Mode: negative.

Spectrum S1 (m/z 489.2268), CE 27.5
large (over 50%): [291.1970 [C18H27O3-]]
medium (10 to 50%): [165.1287 [C11H17O-]]
small (up to 10%): [59.0139 [C2H3O2-], 59.9410, 61.9884, 71.0138 [C3H3O2-], 71.0502, 96.9602, 190.9961, 197.0219 [C6H10ClO5-], 247.2065 [C17H27O-], 273.1878, 292.2007, 445.3345, 471.3117]
Annotation: Ion C24H38ClO8-, likely [M+Cl]- of C24H38O8; structure open.

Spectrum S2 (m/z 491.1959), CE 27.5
large (over 50%): [120.9966 [C3H5O3S-]]
Annotation: Ion C22H35O10S-, likely [M-H]- of C22H36O10S; structure open.

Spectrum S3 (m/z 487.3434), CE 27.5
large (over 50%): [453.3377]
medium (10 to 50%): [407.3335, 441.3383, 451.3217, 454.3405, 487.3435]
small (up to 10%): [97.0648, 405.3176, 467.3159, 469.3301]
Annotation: The ion is C30H47O5-.

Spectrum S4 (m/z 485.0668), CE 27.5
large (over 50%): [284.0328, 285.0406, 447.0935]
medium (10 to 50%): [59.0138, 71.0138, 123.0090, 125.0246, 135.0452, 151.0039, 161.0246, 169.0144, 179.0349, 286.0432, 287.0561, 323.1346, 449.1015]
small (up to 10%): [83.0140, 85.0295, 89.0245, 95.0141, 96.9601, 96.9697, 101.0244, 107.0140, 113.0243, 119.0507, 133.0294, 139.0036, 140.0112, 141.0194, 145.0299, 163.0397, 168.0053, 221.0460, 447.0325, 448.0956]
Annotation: By mass alone: 125.0246 C6H5O3-, 113.0243 C5H5O3-, 101.0244 C4H5O3-, 89.0245 C3H5O3-, 85.0295 C4H5O2-, 71.0138 C3H3O2-, 59.0138 C2H3O2-. No confident formula. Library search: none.

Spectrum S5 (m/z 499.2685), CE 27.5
large (over 50%): [59.0139 [C2H3O2-], 271.2281 [C16H31O3-]]
medium (10 to 50%): [78.9590 [O3P-], 152.9961 [C3H6O5P-]]
small (up to 10%): [209.1180, 227.0328, 245.0436 [C6H14O8P-], 272.2310, 455.3156]
Annotation: A weak lead: LPG 16:0;O, C22H45O10P, [M-H]-.

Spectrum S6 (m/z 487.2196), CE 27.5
large (over 50%): [487.2188 [precursor]]
medium (10 to 50%): [123.0090, 125.0246 [C6H5O3-], 135.0454 [C8H7O2-], 145.0296 [C9H5O2-], 151.0039, 169.0144 [C7H5O5-], 179.0352 [C9H7O4-]]
small (up to 10%): [59.0139 [C2H3O2-], 61.9883, 71.0139 [C3H3O2-], 73.0294 [C3H5O2-], 85.0297 [C4H5O2-], 89.0243 [C3H5O3-], 95.0139 [C5H3O2-], 97.0296 [C5H5O2-], 101.0246 [C4H5O3-], 107.0141, 111.0091 [C5H3O3-], 113.0245 [C5H5O3-], 117.0345 [C8H5O-], 119.0505 [C8H7O-], 124.0171, 136.9883, 138.0198, 139.0038, 140.0119 [C6H4O4-•], 141.0194 [C6H5O4-], 161.0243 [C9H5O3-], 163.0405 [C9H7O3-], 168.0069 [C7H4O5-•], 170.0176, 307.0822, 325.0179, 341.0871, 443.1347]
Annotation: Best ion formula, uncertain: C23H35O11-.

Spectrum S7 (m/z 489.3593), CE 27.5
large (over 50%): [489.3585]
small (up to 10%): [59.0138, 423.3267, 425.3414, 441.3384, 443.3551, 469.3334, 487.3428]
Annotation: The ion is C30H49O5-.

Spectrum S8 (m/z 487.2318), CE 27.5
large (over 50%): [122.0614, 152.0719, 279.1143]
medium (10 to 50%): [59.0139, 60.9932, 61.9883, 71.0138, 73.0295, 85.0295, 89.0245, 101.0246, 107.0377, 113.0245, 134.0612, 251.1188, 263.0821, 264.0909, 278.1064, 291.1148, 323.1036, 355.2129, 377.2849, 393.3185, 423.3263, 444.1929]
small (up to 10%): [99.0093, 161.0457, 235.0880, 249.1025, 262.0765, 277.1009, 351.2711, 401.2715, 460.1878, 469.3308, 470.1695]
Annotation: By mass alone: 161.0457 C6H9O5-, 152.0719 C8H10NO2-, 122.0614 C7H8NO-, 113.0245 C5H5O3-, 101.0246 C4H5O3-, 99.0093 C4H3O3-, 89.0245 C3H5O3-, 85.0295 C4H5O2-, 73.0295 C3H5O2-, 71.0138 C3H3O2-, 59.0139 C2H3O2-. No confident formula. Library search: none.

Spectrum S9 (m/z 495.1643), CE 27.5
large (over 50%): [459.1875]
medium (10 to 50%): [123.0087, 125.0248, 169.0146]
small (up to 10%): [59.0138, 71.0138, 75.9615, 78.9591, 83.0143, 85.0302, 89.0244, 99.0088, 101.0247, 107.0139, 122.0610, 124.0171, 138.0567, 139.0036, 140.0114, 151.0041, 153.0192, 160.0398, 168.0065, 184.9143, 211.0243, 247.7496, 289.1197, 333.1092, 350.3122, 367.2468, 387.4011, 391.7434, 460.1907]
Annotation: Mass differences fit HCl to 459.1875. By mass alone: 125.0248 C6H5O3-, 71.0138 C3H3O2-, 59.0138 C2H3O2-. No confident formula. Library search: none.

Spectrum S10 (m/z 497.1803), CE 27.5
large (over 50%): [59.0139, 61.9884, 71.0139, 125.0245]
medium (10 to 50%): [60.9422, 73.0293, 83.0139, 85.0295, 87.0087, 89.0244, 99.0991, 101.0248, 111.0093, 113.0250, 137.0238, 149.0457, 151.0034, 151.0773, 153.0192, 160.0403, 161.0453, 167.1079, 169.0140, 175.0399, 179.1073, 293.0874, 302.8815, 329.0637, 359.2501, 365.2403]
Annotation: By mass alone: 149.0457 C5H9O5-, 125.0245 C6H5O3-, 113.0250 C5H5O3-, 111.0093 C5H3O3-, 101.0248 C4H5O3-, 89.0244 C3H5O3-, 87.0087 C3H3O3-, 85.0295 C4H5O2-, 83.0139 C4H3O2-, 73.0293 C3H5O2-, 71.0139 C3H3O2-, 59.0139 C2H3O2-. Commonly read as 113.0250 (hexuronic acid or hexose fragment), 89.0244 (lactate), though other structures fit. No confident formula. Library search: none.

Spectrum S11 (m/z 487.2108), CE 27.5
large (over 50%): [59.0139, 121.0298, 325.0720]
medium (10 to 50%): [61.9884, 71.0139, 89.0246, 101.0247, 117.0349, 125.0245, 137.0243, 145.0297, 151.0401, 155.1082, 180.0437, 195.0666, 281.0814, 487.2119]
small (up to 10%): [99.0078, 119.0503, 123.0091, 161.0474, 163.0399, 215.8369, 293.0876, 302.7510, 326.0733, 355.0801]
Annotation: By mass alone: 155.1082 C9H15O2-, 151.0401 C8H7O3-, 137.0243 C7H5O3-, 125.0245 C6H5O3-, 101.0247 C4H5O3-, 89.0246 C3H5O3-, 71.0139 C3H3O2-, 59.0139 C2H3O2-. Commonly read as 137.0243 (hydroxybenzoate), 89.0246 (lactate), though other structures fit. No confident formula. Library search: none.

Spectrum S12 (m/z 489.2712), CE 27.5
large (over 50%): [285.0406, 327.2177 [C18H31O5-]]
medium (10 to 50%): [59.0139 [C2H3O2-], 61.9883, 123.0089, 138.0323 [C7H6O3-•], 169.0145 [C7H5O5-], 182.0223 [C8H6O5-•], 197.0457 [C9H9O5-], 211.1340 [C12H19O3-], 229.1436, 279.0659]
small (up to 10%): [71.0138 [C3H3O2-], 73.0293, 85.0295 [C4H5O2-], 89.0249, 95.0138 [C5H3O2-], 97.0661 [C6H9O-], 101.0245 [C4H5O3-], 113.0245 [C5H5O3-], 125.0243 [C6H5O3-], 133.0294 [C8H5O2-], 139.0038, 145.0295 [C9H5O2-], 151.0039, 153.0195 [C7H5O4-], 166.9985, 168.0061, 171.1027 [C9H15O3-], 209.1182, 267.1599 [C15H23O4-], 286.0428, 327.0504, 327.1268, 328.2213, 329.0513]
Annotation: Best ion formula, uncertain: C24H41O10-.

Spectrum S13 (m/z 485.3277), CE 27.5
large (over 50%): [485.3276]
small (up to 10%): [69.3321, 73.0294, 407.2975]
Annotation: The ion is C30H45O5-.

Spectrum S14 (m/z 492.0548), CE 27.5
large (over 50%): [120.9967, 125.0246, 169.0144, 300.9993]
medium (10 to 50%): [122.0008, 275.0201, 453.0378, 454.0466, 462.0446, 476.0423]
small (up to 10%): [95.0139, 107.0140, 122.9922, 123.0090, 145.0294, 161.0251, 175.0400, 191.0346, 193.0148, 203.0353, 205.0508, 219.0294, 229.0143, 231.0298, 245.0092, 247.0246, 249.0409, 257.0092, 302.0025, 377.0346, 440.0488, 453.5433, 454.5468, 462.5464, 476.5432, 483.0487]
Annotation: Mass differences fit CH2O to 462.0446. By mass alone: 125.0246 C6H5O3-. No confident formula. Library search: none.

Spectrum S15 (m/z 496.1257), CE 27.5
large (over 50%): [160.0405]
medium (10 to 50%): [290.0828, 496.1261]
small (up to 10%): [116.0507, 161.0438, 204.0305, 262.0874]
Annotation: Candidate ion formulas, none certain: C25H22NO10- 0.88. The first would be C25H23NO10 as [M-H]-. Assuming C25H22NO10-: peaks explained: 290.0828 C18H12NO3-, 204.0305 C10H6NO4-, 160.0405 C9H6NO2-. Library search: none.

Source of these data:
Source given for the study: Punica granatum
MS platform: Q Exactive
Project: Reference metabolome of Punica granatum, several tissues, redundant spectra removed
